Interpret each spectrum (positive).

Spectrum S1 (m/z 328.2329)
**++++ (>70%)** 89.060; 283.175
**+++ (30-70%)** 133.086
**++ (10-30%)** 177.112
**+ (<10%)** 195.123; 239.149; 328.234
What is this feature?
Tentatively CCOCCOCCOCCOCCOCCOCCO (C14H30O7, [M+NH4]+). Class: Organooxygen compounds. (p = 0.63). Eluted at 2.8 min.
Chance of each structure for C14H30O7 [M+NH4]+: CCOCCOCCOCCOCCOCCOCCO (63%); not listed (37%)
Peaks: 89.060 C4H9O2+; 133.086 C6H13O3+; 177.112 C8H17O4+; 195.123 C8H19O5+; 239.149 C10H23O6+ loss of C4H11NO; 283.175 C12H27O7+ loss of C2H7N; 328.234 precursor

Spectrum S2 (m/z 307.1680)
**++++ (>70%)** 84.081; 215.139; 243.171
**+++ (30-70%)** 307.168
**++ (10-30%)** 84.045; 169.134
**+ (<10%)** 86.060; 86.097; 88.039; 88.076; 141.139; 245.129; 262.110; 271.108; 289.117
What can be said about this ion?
By mass alone: 169.134 C9H17N2O+, 141.139 C8H17N2+, 88.039 C3H6NO2+, 86.060 C4H8NO+, 84.081 C5H10N+, 84.045 C4H6NO+. Possible markers: 84.081 (lysine or pipecolate immonium), 84.045 (glutamate or glutamine fragment). Formula candidates: C13H27N2O4S+, score 0.23. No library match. Eluted at 2.6 min.

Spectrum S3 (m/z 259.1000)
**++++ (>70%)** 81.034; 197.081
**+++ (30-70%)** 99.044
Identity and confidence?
Formula candidates: C12H19O4S+, score 0.85. Assuming C12H19O4S+: fragments: 197.081 C10H13O4+, 99.044 C5H7O2+, 81.034 C5H5O+. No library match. Eluted at 2.8 min.

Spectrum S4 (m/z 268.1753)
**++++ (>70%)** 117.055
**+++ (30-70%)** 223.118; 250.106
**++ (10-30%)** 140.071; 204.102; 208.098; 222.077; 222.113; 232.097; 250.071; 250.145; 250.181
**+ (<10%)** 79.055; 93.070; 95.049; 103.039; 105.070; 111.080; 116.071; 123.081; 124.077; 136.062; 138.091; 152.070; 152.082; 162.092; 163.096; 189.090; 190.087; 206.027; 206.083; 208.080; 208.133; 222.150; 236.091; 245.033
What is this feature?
Ion formula C11H26NO6+; adduct and structure open. A better scan would help confirm this. (p = 0.94). Eluted at 2.7 min.
Peaks: 79.055 C6H7+; 93.070 C7H9+; 95.049 C6H7O+; 103.039 C4H7O3+; 105.070 C8H9+; 111.080 C7H11O+; 117.055 C5H9O3+; 123.081 C8H11O+; 152.070 C8H10NO2+; 163.096 C7H15O4+; 223.118 C9H19O6+ loss of C2H7N

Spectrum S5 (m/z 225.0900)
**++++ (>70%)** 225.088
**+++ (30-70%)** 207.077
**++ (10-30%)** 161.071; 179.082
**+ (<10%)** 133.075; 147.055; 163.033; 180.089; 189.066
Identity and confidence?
Likely formula C10H12N2O4 ([M+H]+, ion C10H13N2O4+). (p = 0.83). Eluted at 2.9 min.
Peaks: 133.075 C8H9N2+ loss of C2H4O4; 147.055 C8H7N2O+ loss of C2H6O3; 161.071 C9H9N2O+ loss of CH2O2 + H2O; 179.082 C9H11N2O2+ loss of CH2O2; 189.066 C10H9N2O2+ loss of 2 H2O; 207.077 C10H11N2O3+ loss of H2O; 225.088 precursor

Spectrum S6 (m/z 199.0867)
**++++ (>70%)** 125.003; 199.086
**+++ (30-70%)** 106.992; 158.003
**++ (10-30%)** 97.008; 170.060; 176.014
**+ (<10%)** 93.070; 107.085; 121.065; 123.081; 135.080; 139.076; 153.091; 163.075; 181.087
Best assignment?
Tentative composition C12H11N2O+. A better scan would help confirm this. Eluted at 3.0 min.

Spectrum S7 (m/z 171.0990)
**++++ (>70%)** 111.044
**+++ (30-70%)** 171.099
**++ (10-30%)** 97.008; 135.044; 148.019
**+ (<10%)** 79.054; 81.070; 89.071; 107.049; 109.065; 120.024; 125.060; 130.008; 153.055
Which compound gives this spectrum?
By mass alone: 111.044 C6H7O2+. No confident formula. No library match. Eluted at 3.1 min.

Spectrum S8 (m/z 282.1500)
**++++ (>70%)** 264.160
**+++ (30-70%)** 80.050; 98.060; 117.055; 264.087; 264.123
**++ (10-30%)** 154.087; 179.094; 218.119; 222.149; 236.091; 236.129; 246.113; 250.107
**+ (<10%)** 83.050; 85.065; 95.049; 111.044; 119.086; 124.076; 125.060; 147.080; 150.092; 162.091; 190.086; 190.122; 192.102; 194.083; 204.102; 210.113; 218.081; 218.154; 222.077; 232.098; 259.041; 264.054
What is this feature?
By mass alone: 150.092 C9H12NO+, 125.060 C7H9O2+, 124.076 C7H10NO+, 119.086 C9H11+, 117.055 C5H9O3+, 111.044 C6H7O2+, 98.060 C5H8NO+, 95.049 C6H7O+, 85.065 C5H9O+, 83.050 C5H7O+, 80.050 C5H6N+. No confident formula. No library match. Eluted at 2.9 min.

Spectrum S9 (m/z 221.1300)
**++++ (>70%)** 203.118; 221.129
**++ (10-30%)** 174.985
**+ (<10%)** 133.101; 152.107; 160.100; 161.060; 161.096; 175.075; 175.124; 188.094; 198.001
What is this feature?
Likely formula C12H16N2O2 ([M+H]+, ion C12H17N2O2+). (p = 0.74). Eluted at 3.0 min.
Peaks: 133.101 C10H13+ loss of C2H4N2O2; 152.107 C9H14NO+ loss of C3H3NO; 161.060 C10H9O2+ loss of C2H8N2; 161.096 C11H13O+ loss of CH4N2O; 175.075 C11H11O2+ loss of CH6N2; 175.124 C11H15N2+ loss of CH2O2; 203.118 C12H15N2O+ loss of H2O; 221.129 precursor

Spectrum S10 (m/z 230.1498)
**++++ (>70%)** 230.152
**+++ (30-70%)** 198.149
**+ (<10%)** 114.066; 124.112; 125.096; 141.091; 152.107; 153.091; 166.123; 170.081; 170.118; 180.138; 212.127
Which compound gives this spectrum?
By mass alone: 170.118 C9H16NO2+, 152.107 C9H14NO+, 141.091 C8H13O2+, 125.096 C8H13O+, 124.112 C8H14N+, 114.066 C4H8N3O+. No confident formula. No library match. Eluted at 2.7 min.

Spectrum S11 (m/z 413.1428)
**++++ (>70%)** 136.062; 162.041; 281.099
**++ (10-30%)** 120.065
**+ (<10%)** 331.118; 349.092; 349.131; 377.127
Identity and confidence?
[M+H]+ of C15H20N6O8, probably N6-Threonylcarbamoyladenosine, CC(O)C(NC(=O)Nc1ncnc2c1ncn2C1OC(CO)C(O)C1O)C(=O)O. (p = 0.74). Eluted at 2.9 min.
Chance of each structure for C15H20N6O8 [M+H]+: N6-Threonylcarbamoyladenosine, CC(O)C(NC(=O)Nc1ncnc2c1ncn2C1OC(CO)C(O)C1O)C(=O)O (74%); not listed (26%)
Peaks: 120.065 C4H10NO3+ (piece *NC(C(=O)O)C(C)O); 136.062 C5H6N5+ protonated adenine; 162.041 C6H4N5O+; 281.099 C10H13N6O4+ (piece *n1cnc2c(NC(=O)NC(C(=O)O)C(C)O)ncnc21)

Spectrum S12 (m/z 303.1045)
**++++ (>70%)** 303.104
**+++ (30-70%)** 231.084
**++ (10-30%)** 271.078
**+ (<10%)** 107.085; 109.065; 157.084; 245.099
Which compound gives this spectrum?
Neutral losses: CH4O to 271.078. By mass alone: 107.085 C8H11+. Formula candidates: C17H19O3S+, score 0.14; C11H20NaO8+, score 0.09. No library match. Eluted at 3.1 min.

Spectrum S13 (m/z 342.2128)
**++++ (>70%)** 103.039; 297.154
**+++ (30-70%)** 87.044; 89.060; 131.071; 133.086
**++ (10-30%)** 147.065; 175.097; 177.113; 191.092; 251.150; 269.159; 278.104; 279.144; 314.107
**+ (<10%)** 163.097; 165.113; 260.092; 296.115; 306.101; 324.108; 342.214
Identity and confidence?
Tentatively CCOC(=O)COCCOCCOCCOCCOCCO or a related isomer (C14H28O8, [M+NH4]+). (p = 0.51). Eluted at 3.0 min.
Chance of each structure for C14H28O8 [M+NH4]+: CCOC(=O)COCCOCCOCCOCCOCCO (42%); not listed (58%)
Peaks: 87.044 C4H7O2+; 89.060 C4H9O2+; 103.039 C4H7O3+; 131.071 C6H11O3+; 133.086 C6H13O3+; 147.065 C6H11O4+; 163.097 C7H15O4+; 165.113 C7H17O4+; 175.097 C8H15O4+; 177.113 C8H17O4+; 269.159 C11H25O7+ loss of C3H7NO; 279.144 C12H23O7+ loss of C2H9NO; 297.154 C12H25O8+ loss of C2H7N; 342.214 precursor

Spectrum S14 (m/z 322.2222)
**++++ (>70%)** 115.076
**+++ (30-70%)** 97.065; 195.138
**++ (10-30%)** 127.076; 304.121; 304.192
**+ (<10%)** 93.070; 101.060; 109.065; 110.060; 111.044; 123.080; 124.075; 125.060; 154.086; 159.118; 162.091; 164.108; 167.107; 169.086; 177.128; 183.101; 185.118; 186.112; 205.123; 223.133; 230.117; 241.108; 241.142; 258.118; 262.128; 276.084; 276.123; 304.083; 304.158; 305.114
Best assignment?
Tentative composition C15H32NO6+. (p = 0.51). Eluted at 3.1 min.
Peaks: 93.070 C7H9+; 97.065 C6H9O+; 101.060 C5H9O2+; 109.065 C7H9O+; 110.060 C6H8NO+; 111.044 C6H7O2+; 115.076 C6H11O2+; 123.080 C8H11O+; 124.075 C7H10NO+; 125.060 C7H9O2+; 127.076 C7H11O2+; 154.086 C8H12NO2+; 159.118 C12H15+; 162.091 C10H12NO+; 164.108 C10H14NO+; 167.107 C10H15O2+; 169.086 C9H13O3+; 177.128 C12H17O+; 195.138 C12H19O2+; 205.123 C13H17O2+; 223.133 C13H19O3+ loss of C2H13NO3

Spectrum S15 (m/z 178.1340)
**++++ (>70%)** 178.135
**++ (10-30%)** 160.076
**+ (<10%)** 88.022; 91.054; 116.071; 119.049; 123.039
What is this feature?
Tentative composition C10H16N3+. The call may need more than this one scan. Eluted at 2.7 min.

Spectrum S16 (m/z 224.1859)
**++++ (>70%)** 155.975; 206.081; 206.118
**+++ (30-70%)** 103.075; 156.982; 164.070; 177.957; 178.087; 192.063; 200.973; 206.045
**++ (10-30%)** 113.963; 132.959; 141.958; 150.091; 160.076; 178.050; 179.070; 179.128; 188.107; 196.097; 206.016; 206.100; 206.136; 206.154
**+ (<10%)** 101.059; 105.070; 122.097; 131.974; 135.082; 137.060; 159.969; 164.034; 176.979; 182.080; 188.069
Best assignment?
Tentative composition C10H26NO4+. The call may need more than this one scan. Eluted at 2.6 min.

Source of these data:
Sample origin: Pseudo-nitzschia multiseries
Mass spectrometer: Q-Exactive
Run details: material: culture dissolved organic matter; extract: filtered (DOM)
Project: Pseudonitzschia Metabolomes
